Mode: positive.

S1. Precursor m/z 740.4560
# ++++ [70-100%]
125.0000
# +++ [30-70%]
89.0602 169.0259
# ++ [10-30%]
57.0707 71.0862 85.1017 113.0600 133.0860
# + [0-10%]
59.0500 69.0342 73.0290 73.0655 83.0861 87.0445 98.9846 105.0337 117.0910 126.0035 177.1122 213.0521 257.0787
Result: Low-mass fragments fit 113.0600 C6H9O2+, 89.0602 C4H9O2+, 85.1017 C6H13+, 71.0862 C5H11+, 57.0707 C4H9+. Often a marker: 89.0602 (polyethylene glycol unit); isomers are possible. Formula: undetermined. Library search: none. RT = 1576 s

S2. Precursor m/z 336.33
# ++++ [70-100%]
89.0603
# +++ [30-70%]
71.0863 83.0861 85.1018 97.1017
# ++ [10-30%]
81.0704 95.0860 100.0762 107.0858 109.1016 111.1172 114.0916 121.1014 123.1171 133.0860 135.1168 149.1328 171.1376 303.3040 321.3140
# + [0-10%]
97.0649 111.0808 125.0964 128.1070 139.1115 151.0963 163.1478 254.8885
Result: Low-mass fragments fit 97.1017 C7H13+, 89.0603 C4H9O2+, 85.1018 C6H13+, 83.0861 C6H11+, 71.0863 C5H11+. Often a marker: 89.0603 (polyethylene glycol unit); isomers are possible. Formula: undetermined. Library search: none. RT = 1572 s

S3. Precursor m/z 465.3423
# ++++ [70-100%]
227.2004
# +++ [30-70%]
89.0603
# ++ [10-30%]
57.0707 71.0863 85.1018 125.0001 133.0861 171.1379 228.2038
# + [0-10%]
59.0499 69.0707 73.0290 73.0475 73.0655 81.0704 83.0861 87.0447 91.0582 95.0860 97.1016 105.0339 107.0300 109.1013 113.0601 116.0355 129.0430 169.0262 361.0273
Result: Low-mass fragments fit 89.0603 C4H9O2+, 87.0447 C4H7O2+, 85.1018 C6H13+, 71.0863 C5H11+, 57.0707 C4H9+. Often a marker: 89.0603 (polyethylene glycol unit); isomers are possible. Formula: undetermined. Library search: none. RT = 1572 s

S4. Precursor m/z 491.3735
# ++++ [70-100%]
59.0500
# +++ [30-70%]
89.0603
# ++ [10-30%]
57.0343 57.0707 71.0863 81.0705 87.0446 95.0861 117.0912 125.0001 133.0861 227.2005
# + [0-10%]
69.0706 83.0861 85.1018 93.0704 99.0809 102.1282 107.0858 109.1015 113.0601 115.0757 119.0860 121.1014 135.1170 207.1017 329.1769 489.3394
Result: Low-mass fragments fit 117.0912 C6H13O2+, 89.0603 C4H9O2+, 87.0446 C4H7O2+, 59.0500 C3H7O+, 57.0343 C3H5O+. Often a marker: 89.0603 (polyethylene glycol unit); isomers are possible. Formula: undetermined. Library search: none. RT = 1568 s

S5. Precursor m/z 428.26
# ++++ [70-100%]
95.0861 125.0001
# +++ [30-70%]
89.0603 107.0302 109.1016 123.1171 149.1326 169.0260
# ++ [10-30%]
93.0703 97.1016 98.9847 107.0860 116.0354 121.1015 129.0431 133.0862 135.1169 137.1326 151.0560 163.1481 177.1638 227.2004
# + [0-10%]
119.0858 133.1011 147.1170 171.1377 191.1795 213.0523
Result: Low-mass fragments fit 149.1326 C11H17+, 123.1171 C9H15+, 109.1016 C8H13+, 95.0861 C7H11+, 89.0603 C4H9O2+. Often a marker: 89.0603 (polyethylene glycol unit); isomers are possible. Formula: undetermined. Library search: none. RT = 1563 s

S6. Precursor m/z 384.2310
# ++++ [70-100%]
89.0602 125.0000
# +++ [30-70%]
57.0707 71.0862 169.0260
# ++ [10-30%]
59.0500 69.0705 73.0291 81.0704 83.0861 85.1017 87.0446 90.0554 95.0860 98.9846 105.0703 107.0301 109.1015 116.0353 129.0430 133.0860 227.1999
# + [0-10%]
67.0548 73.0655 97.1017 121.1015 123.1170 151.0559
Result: Low-mass fragments fit 95.0860 C7H11+, 89.0602 C4H9O2+, 85.1017 C6H13+, 71.0862 C5H11+, 57.0707 C4H9+. Often a marker: 89.0602 (polyethylene glycol unit); isomers are possible. Formula: undetermined. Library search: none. RT = 1565 s

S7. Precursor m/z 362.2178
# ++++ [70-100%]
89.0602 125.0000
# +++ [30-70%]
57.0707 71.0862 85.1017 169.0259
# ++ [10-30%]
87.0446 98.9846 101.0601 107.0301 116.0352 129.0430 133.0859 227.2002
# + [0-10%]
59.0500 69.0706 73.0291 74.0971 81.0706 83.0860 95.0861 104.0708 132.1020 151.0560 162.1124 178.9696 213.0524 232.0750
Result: Low-mass fragments fit 116.0352 C4H6NO3+, 89.0602 C4H9O2+, 85.1017 C6H13+, 71.0862 C5H11+, 57.0707 C4H9+. Often a marker: 89.0602 (polyethylene glycol unit); isomers are possible. Formula: undetermined. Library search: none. RT = 1568 s

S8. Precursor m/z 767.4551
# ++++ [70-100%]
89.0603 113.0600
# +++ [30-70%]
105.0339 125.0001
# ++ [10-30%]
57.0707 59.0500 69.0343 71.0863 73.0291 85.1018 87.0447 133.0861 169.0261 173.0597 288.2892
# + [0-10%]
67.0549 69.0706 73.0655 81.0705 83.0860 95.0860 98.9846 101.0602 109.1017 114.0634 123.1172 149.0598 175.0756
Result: Low-mass fragments fit 113.0600 C6H9O2+, 89.0603 C4H9O2+, 87.0447 C4H7O2+, 71.0863 C5H11+, 57.0707 C4H9+. Often a marker: 89.0603 (polyethylene glycol unit); isomers are possible. Formula: undetermined. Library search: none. RT = 1570 s

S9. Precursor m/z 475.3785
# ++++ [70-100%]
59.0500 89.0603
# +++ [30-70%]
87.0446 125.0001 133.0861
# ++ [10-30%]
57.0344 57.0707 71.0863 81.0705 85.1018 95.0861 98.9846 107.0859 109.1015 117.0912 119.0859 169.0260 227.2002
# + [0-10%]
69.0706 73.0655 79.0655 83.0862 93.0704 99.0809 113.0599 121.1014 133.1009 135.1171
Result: Low-mass fragments fit 89.0603 C4H9O2+, 87.0446 C4H7O2+, 85.1018 C6H13+, 71.0863 C5H11+, 59.0500 C3H7O+. Often a marker: 89.0603 (polyethylene glycol unit); isomers are possible. Formula: undetermined. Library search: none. RT = 1572 s

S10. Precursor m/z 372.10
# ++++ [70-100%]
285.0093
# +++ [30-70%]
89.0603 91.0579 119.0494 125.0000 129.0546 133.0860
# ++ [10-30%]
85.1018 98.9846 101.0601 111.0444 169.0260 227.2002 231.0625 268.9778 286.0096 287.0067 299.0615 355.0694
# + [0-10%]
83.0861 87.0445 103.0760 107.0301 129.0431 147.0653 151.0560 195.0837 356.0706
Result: Low-mass fragments fit 111.0444 C6H7O2+, 101.0601 C5H9O2+, 89.0603 C4H9O2+, 87.0445 C4H7O2+, 85.1018 C6H13+. Often a marker: 89.0603 (polyethylene glycol unit); isomers are possible. Formula: undetermined. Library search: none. RT = 1567 s

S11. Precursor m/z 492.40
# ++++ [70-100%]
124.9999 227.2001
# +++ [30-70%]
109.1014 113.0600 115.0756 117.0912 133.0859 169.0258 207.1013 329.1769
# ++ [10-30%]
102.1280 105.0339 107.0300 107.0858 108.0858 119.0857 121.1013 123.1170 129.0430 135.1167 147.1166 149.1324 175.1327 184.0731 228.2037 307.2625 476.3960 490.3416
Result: Low-mass fragments fit 149.1324 C11H17+, 135.1167 C10H15+, 121.1013 C9H13+, 113.0600 C6H9O2+, 109.1014 C8H13+. Formula: undetermined. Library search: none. RT = 1569 s

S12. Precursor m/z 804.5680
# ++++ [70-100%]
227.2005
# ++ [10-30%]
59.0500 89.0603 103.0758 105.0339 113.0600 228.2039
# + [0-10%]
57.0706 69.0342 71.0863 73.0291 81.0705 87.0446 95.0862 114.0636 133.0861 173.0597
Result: Low-mass fragments fit 113.0600 C6H9O2+, 103.0758 C5H11O2+, 89.0603 C4H9O2+, 87.0446 C4H7O2+, 59.0500 C3H7O+. Often a marker: 89.0603 (polyethylene glycol unit); isomers are possible. Formula: undetermined. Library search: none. RT = 1575 s

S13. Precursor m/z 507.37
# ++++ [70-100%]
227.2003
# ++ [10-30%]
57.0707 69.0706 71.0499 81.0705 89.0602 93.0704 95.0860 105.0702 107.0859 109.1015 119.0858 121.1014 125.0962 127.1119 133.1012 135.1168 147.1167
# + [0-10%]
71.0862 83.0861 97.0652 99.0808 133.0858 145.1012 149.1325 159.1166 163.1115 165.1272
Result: Low-mass fragments fit 109.1015 C8H13+, 107.0859 C8H11+, 95.0860 C7H11+, 89.0602 C4H9O2+, 81.0705 C6H9+. Often a marker: 89.0602 (polyethylene glycol unit); isomers are possible. Formula: undetermined. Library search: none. RT = 1568 s

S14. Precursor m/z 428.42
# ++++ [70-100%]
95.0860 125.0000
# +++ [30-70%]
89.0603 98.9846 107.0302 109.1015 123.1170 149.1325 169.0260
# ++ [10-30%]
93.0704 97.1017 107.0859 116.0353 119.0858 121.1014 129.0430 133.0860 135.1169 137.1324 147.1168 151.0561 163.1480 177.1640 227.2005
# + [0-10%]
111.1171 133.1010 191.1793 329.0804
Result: Low-mass fragments fit 149.1325 C11H17+, 123.1170 C9H15+, 109.1015 C8H13+, 95.0860 C7H11+, 89.0603 C4H9O2+. Often a marker: 89.0603 (polyethylene glycol unit); isomers are possible. Formula: undetermined. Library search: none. RT = 1576 s

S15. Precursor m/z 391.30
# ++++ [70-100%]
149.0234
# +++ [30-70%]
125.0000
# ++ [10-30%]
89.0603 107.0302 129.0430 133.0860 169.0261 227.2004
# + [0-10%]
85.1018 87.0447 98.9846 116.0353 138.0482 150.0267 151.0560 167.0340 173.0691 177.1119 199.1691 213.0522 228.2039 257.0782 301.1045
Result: Low-mass fragments fit 89.0603 C4H9O2+, 85.1018 C6H13+. Often a marker: 89.0603 (polyethylene glycol unit); isomers are possible. Formula: undetermined. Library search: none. RT = 1572 s

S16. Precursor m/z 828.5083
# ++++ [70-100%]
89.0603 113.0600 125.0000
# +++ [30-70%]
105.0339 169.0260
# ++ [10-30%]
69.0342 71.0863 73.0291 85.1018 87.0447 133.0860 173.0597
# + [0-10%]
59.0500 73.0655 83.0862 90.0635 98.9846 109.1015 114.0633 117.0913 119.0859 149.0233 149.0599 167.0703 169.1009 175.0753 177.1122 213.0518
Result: Low-mass fragments fit 113.0600 C6H9O2+, 89.0603 C4H9O2+, 87.0447 C4H7O2+, 85.1018 C6H13+, 71.0863 C5H11+. Often a marker: 89.0603 (polyethylene glycol unit); isomers are possible. Formula: undetermined. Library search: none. RT = 1565 s

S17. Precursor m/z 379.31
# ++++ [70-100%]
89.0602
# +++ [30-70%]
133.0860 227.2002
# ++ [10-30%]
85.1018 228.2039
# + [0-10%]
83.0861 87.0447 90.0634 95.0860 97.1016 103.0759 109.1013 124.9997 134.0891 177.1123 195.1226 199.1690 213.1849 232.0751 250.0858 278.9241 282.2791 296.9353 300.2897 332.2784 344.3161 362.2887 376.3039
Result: Low-mass fragments fit 103.0759 C5H11O2+, 89.0602 C4H9O2+, 85.1018 C6H13+. Often a marker: 89.0602 (polyethylene glycol unit); isomers are possible. Formula: undetermined. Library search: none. RT = 1567 s

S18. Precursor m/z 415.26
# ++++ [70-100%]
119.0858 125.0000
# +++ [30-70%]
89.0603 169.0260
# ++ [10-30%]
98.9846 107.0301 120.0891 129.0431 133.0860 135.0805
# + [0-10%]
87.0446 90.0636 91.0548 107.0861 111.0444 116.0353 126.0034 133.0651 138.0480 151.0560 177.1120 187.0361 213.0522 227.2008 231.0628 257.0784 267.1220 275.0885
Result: Low-mass fragments fit 119.0858 C9H11+, 116.0353 C4H6NO3+, 89.0603 C4H9O2+, 87.0446 C4H7O2+. Often a marker: 89.0603 (polyethylene glycol unit); isomers are possible. Formula: undetermined. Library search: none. RT = 1573 s

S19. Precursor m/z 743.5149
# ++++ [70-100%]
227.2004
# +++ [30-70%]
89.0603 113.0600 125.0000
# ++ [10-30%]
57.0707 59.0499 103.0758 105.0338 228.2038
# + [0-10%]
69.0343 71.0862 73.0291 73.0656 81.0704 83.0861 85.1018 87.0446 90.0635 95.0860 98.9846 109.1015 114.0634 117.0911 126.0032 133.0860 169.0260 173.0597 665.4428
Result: Low-mass fragments fit 113.0600 C6H9O2+, 103.0758 C5H11O2+, 89.0603 C4H9O2+, 59.0499 C3H7O+, 57.0707 C4H9+. Often a marker: 89.0603 (polyethylene glycol unit); isomers are possible. Formula: undetermined. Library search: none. RT = 1571 s

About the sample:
Organism or sample type: Theonella swinhoei
Mass spectrometer: Q Exactive
Preparation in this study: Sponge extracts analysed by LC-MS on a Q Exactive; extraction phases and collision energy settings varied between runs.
Dataset: Theonella swinhoei (white chemotype)
MassIVE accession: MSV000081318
